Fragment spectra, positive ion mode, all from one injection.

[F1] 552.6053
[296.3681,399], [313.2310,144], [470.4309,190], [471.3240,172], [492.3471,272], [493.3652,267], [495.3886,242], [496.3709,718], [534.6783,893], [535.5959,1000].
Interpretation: Best ion formula, uncertain: C37H78NO+. A better scan would help confirm this. RT 82.9 min.

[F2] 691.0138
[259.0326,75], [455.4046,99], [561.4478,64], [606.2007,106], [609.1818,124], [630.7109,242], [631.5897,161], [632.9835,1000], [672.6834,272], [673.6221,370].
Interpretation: Reads as inorganic or metal-containing ion. RT 90.1 min.

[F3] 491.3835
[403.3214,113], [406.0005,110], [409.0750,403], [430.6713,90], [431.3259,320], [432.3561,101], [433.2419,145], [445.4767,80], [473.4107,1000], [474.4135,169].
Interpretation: Best ion formula, uncertain: C29H51N2O4+. A better scan would help confirm this. Some main peaks are unassigned, so the spectrum may be mixed. RT 83.9 min.

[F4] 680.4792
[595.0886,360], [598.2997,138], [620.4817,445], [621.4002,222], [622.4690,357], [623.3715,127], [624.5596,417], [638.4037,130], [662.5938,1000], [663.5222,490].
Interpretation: Best ion formula, uncertain: C42H67NO4P+. This ion alone may not settle the call. RT 84.1 min.

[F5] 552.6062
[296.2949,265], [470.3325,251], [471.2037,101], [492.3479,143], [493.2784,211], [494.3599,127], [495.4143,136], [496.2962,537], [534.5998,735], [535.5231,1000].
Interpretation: Best ion formula, uncertain: C37H78NO+. RT 87.2 min.

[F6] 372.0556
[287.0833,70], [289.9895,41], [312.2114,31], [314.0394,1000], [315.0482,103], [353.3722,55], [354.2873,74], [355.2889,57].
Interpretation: Tentative formulas, best first: C18H15ClN3O2S+ (45% of fragment height). RT 88.2 min.

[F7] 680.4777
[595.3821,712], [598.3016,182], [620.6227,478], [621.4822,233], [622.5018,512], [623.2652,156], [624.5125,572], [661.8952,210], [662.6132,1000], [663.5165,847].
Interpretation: Best ion formula, uncertain: C42H67NO4P+. This ion alone may not settle the call. RT 88.2 min.

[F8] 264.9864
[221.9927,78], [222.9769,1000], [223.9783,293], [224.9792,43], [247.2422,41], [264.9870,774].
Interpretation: Losses from the precursor: C2H2O to 222.9769. Tentative formulas, best first: C4H11O9P2+ (33% of fragment height). RT 82.4 min.

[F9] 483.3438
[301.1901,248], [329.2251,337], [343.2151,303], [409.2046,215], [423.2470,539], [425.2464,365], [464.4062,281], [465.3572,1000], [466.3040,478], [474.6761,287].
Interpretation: Best ion formula, uncertain: C29H48NaO4+. This ion alone may not settle the call. RT 81.9 min.

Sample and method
Source: Homo sapiens
Instrument: LTQ Orbitrap Velos
This injection: treatment: MERS-CoV expressing RFP infection; method: lipidomics, positive mode; time: 0 hours; material: Calu-3 2B4 cells
Title: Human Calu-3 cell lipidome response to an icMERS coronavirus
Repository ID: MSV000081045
